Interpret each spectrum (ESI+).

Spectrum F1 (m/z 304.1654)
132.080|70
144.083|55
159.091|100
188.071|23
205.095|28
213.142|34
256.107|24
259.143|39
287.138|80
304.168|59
Precursor loses NH3 to 287.138, CH3NO to 259.143. Tentative formulas, best first: C16H22N3O3+ (48% of fragment height). Top candidate: [M+H]+ of C16H21N3O3. Under C16H22N3O3+: main product ions: 287.138 C16H19N2O3+, 259.143 C15H19N2O2+, 256.107 C14H14N3O2+, 188.071 C11H10NO2+, 159.091 C10H11N2+, 132.080 C9H10N+. It comes off at 2.5 min.

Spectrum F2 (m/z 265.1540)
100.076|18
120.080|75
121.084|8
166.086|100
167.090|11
[M+H]+ of C14H20N2O3; a weak lead is 2-(5-aminopentanoylamino)-3-phenylpropanoic acid, NCCCCC(=O)NC(Cc1ccccc1)C(=O)O or something close to it. Likely class: Carboxylic acids and derivatives. It comes off at 0.7 min.
Assigned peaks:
- 166.086 = C9H12NO2+
- 120.080 = C8H10N+
- 100.076 = C5H10NO+
Possible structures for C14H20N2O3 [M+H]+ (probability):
- 2-(5-aminopentanoylamino)-3-phenylpropanoic acid, NCCCCC(=O)NC(Cc1ccccc1)C(=O)O 0.24
- 2-(4-aminopentanoylamino)-3-phenylpropanoic acid, CC(N)CCC(=O)NC(Cc1ccccc1)C(=O)O 0.11
- 2-[(4-amino-2-methylbutanoyl)amino]-3-phenylpropanoic acid, CC(CCN)C(=O)NC(Cc1ccccc1)C(=O)O 0.04
- not listed 0.61

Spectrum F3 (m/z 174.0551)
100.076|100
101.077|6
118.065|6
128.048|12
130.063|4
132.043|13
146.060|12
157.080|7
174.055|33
Ion formula probably C10H8NO2+. Much of the strong signal is not assigned to this ion. It comes off at 1.7 min.

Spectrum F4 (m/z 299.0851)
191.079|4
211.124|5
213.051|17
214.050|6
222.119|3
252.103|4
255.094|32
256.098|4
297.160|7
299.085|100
Ion formula probably C16H15N2O2S+. This scan alone may not settle the call. It comes off at 2.8 min.

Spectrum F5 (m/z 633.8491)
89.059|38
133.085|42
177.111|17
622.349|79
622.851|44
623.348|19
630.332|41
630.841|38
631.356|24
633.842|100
Low-mass fragments fit 89.059 C4H9O2+. It comes off at 3.4 min.

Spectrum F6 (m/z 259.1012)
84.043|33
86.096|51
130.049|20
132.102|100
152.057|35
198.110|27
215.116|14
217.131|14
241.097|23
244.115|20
No confident match or formula. It comes off at 1.8 min.

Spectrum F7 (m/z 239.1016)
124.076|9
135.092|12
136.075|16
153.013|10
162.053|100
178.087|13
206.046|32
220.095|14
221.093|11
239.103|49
Unassigned. It comes off at 0.6 min.

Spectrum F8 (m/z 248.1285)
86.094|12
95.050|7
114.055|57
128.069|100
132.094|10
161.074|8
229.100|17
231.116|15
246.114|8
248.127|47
Ion formula probably C14H18NO3+. This scan alone may not settle the call. It comes off at 2.1 min.

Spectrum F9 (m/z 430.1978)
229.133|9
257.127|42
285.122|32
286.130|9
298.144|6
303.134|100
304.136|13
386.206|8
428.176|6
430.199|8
Tentative formulas, best first: C22H28N3O6+ (75% of fragment height). It comes off at 3.0 min.

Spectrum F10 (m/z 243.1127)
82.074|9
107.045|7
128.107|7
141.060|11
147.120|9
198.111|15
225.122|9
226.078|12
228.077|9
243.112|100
Ion formula probably C14H15N2O2+. This scan alone may not settle the call. It comes off at 1.9 min.

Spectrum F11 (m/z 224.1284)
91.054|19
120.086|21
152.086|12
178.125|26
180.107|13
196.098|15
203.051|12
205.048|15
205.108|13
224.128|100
Ion formula probably C12H18NO3+. This scan alone may not settle the call. It comes off at 2.3 min.

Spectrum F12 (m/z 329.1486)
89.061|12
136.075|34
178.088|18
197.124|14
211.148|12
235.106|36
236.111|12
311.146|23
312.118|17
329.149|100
Ion formula probably C18H21N2O4+. This scan alone may not settle the call. It comes off at 2.6 min.

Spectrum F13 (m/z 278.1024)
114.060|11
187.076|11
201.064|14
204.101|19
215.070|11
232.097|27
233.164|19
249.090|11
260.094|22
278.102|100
The ion is C14H16NO5+. It comes off at 2.5 min.

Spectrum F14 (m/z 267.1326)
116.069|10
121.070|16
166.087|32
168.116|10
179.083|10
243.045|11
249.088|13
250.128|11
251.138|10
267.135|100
Unknown. It comes off at 1.8 min.

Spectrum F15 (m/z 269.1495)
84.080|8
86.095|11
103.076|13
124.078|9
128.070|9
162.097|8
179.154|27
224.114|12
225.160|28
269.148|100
Ion formula probably C13H21N2O4+. It comes off at 2.4 min.

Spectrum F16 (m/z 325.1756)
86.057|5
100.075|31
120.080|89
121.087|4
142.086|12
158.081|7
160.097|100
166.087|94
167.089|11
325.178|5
Low-mass fragments fit 160.097 C7H14NO3+, 158.081 C7H12NO3+, 142.086 C7H12NO2+, 120.080 C8H10N+, 100.075 C5H10NO+. It comes off at 0.8 min.

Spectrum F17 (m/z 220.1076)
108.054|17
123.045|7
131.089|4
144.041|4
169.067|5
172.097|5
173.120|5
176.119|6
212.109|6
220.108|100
No confident match or formula. It comes off at 2.9 min.

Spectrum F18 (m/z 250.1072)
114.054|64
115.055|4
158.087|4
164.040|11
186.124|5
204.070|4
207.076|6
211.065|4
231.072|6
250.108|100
Low-mass fragments fit 114.054 C5H8NO2+. Tentative formulas, best first: C13H16NO4+ (18% of fragment height). It comes off at 2.1 min.

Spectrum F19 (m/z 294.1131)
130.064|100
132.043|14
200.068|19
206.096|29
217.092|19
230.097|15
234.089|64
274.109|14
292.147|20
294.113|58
Precursor loses CH2O2 + H2O to 230.097. Low-mass fragments fit 130.064 C9H8N+. It comes off at 2.8 min.

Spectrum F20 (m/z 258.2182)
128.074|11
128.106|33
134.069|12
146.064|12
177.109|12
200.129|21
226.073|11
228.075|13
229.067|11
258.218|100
No annotation. It comes off at 1.1 min.

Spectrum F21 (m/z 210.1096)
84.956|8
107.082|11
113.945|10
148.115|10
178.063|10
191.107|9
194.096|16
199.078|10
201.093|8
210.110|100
The ion is C9H17NNaO3+. Another ion of the same compound would help confirm this. It comes off at 2.8 min.

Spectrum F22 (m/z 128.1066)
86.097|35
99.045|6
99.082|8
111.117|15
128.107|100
Ion formula probably C7H14NO+. It comes off at 2.4 min.
Assigned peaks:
- 128.107 = C7H14NO+ (precursor)
- 86.097 = C5H12N+
Possible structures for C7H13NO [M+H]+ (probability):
- 1-acetylpiperidine, CC(=O)N1CCCCC1 0.26
- not listed 0.74

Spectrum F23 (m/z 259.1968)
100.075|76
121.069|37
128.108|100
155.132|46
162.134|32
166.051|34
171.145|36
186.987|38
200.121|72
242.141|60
No confident match or formula. It comes off at 1.2 min.

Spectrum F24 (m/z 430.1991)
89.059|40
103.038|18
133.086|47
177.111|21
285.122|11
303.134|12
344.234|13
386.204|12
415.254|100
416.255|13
Low-mass fragments fit 133.086 C6H13O3+, 103.038 C4H7O3+, 89.059 C4H9O2+. It comes off at 2.7 min.

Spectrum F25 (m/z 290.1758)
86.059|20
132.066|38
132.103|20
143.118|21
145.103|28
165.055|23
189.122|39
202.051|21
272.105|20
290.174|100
Low-mass fragments fit 143.118 C7H15N2O+. It comes off at 1.8 min.

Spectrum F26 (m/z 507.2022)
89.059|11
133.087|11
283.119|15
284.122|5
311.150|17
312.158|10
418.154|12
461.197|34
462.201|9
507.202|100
Likely formula C22H30N6O6S ([M+H]+, ion C22H31N6O6S+). It comes off at 3.6 min.

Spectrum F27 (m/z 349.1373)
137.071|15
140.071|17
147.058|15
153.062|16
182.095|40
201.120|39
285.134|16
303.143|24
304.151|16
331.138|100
Low-mass fragments fit 137.071 C7H9N2O+. It comes off at 1.0 min.

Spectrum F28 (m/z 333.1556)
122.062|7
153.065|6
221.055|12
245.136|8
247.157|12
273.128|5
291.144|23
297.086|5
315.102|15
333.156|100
Precursor loses C2H2O to 291.144. Low-mass fragments fit 153.065 C7H9N2O2+. It comes off at 2.1 min.

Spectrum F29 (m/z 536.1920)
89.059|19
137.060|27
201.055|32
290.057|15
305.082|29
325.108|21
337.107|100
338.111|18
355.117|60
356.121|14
Ion formula probably C29H30NO9+. It comes off at 3.7 min.
Assigned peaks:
- 355.117 = C20H19O6+
- 337.107 = C20H17O5+
- 325.108 = C22H15NO2+•
- 290.057 = C18H10O4+•
- 137.060 = C8H9O2+
- 89.059 = C4H9O2+

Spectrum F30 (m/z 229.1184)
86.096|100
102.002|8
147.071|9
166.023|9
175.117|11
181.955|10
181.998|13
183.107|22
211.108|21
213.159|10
Ion formula probably C10H17N2O4+. Likely class: Carboxylic acids and derivatives. It comes off at 1.5 min.
Assigned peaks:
- 211.108 = C10H15N2O3+
- 86.096 = C5H12N+

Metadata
Source: Homo sapiens
Instrument: maXis
Study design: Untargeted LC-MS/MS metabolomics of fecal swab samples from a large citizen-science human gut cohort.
Sample metadata: material: feces; extract: 90% ethanol, resuspended in 50% methanol; clinical group: healthy
Project: AmericanGut3K dataset
Tags: Fecal
